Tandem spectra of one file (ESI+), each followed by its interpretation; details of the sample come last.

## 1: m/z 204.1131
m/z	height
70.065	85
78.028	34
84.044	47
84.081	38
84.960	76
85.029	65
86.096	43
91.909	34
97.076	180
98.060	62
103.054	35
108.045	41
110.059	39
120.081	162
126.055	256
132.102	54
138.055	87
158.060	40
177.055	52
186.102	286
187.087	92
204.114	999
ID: Best ion formula, uncertain: C11H14N3O+. Confidence 0.81. Eluted at 0.7 min.
Peak formulas, by exact mass: m/z 70.065 C4H8N+ (loss of C7H6N2O); m/z 84.044 C4H6NO+ (loss of C7H8N2); m/z 84.081 C5H10N+ (loss of C6H4N2O); m/z 97.076 C5H9N2+ (loss of C6H5NO); m/z 98.060 C5H8NO+ (loss of C6H6N2); m/z 103.054 C8H7+ (loss of C3H7N3O); m/z 108.045 C6H6NO+ (loss of C5H8N2); m/z 110.059 C6H8NO+ (loss of C5H6N2); m/z 120.081 C8H10N+ (loss of C3H4N2O); m/z 158.060 C10H8NO+ (loss of CH6N2); m/z 186.102 C11H12N3+ (loss of H2O); m/z 187.087 C11H11N2O+ (loss of NH3); m/z 204.114 precursor

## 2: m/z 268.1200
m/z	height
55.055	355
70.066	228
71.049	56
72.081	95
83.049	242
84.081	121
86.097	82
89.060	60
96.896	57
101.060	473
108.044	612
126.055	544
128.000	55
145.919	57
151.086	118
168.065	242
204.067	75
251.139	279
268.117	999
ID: Fragments with one fitting formula: 126.055 C6H8NO2+, 108.044 C6H6NO+, 101.060 C5H9O2+, 89.060 C4H9O2+, 86.097 C5H12N+, 84.081 C5H10N+, 83.049 C5H7O+, 72.081 C4H10N+, 71.049 C4H7O+, 70.066 C4H8N+, 55.055 C4H7+. Commonly read as 84.081 (lysine or pipecolate immonium), 70.066 (proline immonium), though other structures fit. Eluted at 0.7 min.

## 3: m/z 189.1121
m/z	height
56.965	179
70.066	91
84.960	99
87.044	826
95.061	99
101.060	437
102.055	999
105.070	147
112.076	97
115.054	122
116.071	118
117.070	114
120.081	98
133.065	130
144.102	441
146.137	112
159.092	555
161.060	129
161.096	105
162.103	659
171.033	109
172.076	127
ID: Precursor loses HCN to 162.103. Fragments with one fitting formula: 162.103 C9H12N3+, 159.092 C10H11N2+, 120.081 C8H10N+, 116.071 C5H10NO2+, 112.076 C6H10NO+, 101.060 C5H9O2+, 95.061 C5H7N2+, 87.044 C4H7O2+, 70.066 C4H8N+. Commonly read as 159.092 (tryptophan immonium), though other structures fit. Eluted at 0.8 min.

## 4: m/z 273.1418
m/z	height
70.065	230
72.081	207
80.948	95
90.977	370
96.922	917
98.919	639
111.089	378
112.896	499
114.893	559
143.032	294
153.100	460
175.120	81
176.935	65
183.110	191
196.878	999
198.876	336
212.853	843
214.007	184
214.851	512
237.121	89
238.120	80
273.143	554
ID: Best ion formula, uncertain: C10H22N2NaO5+. Another ion of the same compound would help confirm this. Some main peaks are unassigned, so the spectrum may be mixed. Eluted at 0.2 min.

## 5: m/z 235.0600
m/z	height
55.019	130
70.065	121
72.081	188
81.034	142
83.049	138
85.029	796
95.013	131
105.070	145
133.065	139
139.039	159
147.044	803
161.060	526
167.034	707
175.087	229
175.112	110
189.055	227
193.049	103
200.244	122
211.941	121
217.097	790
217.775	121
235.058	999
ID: Precursor loses C2H2O to 193.049, CH2O2 to 189.055, C2H2O3 to 161.060. Fragments with one fitting formula: 139.039 C7H7O3+, 105.070 C8H9+, 95.013 C5H3O2+, 85.029 C4H5O2+, 83.049 C5H7O+, 81.034 C5H5O+, 72.081 C4H10N+, 70.065 C4H8N+, 55.019 C3H3O+. Commonly read as 70.065 (proline immonium), though other structures fit. Eluted at 0.7 min.

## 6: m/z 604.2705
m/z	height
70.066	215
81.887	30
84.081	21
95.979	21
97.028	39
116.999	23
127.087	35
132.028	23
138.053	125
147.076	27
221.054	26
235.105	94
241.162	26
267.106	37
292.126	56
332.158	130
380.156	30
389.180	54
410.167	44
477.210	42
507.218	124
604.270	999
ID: C25H39N7NaO9+; most likely C25H39N7O9 as [M+Na]+. No structure assigned. Class: Polypeptides. Another ion of the same compound would help confirm this. Confidence 0.82. Eluted at 0.5 min.
Peak formulas, by exact mass: m/z 70.066 C4H8N+; m/z 84.081 C5H10N+; m/z 97.028 C5H5O2+; m/z 127.087 C6H11N2O+; m/z 147.076 C5H11N2O3+; m/z 235.105 C10H16N2NaO3+; m/z 241.162 C6H21N6O4+; m/z 604.270 precursor

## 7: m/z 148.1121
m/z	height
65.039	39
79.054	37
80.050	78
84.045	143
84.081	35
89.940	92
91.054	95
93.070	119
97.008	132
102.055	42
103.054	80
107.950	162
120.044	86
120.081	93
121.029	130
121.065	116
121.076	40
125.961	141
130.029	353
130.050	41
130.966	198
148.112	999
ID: Best ion formula, uncertain: C10H14N+. The call may need more than this one scan. Eluted at 0.7 min.

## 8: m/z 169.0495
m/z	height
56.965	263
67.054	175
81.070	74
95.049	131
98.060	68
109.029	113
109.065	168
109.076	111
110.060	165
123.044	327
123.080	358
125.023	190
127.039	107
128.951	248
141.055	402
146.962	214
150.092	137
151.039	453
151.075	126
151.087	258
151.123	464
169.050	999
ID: Composition C8H9O4+; not identified further. Eluted at 0.7 min.

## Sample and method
Species: Homo sapiens
Instrument: Q Exactive
Material: saliva
Extract: 80% methanol
Time: 16:00 h
Data set: SEED - Saliva Dataset
